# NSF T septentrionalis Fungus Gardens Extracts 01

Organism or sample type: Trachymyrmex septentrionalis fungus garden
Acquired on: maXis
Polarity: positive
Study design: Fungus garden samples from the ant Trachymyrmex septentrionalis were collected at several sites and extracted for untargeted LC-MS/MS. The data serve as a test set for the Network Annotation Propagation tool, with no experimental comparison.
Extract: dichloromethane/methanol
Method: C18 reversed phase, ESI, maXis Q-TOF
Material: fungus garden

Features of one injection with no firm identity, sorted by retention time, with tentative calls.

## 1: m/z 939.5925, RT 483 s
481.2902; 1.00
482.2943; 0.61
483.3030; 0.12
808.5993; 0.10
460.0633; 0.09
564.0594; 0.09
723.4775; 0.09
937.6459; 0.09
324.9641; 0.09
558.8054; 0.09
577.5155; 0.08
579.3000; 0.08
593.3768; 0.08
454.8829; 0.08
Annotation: Best ion formula, uncertain: C56H84NaO10+. This ion alone may not settle the call.
Peaks:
- 723.4775: C42H68NaO8+
- 577.5155: C35H70NaO4+

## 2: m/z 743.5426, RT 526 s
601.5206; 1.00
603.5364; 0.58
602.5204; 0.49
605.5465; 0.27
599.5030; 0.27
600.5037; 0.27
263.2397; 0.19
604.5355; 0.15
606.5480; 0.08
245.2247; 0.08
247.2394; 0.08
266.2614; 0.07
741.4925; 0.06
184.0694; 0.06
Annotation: Best ion formula, uncertain: C41H77NO8P+. What was isolated is the M+1 isotope of that ion.

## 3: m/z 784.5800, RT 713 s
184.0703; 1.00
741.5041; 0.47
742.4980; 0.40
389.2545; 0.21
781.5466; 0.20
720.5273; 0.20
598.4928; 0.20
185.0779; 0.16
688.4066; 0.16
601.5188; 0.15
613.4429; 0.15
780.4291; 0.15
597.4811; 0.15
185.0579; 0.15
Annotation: Best ion formula, uncertain: C44H83NO8P+. This scan alone may not settle the call.

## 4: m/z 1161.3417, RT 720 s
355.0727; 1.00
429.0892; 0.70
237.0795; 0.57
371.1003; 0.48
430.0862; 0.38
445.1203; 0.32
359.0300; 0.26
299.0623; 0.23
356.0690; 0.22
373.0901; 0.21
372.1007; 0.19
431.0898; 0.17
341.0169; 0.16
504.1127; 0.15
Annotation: Likely siloxane background ion.
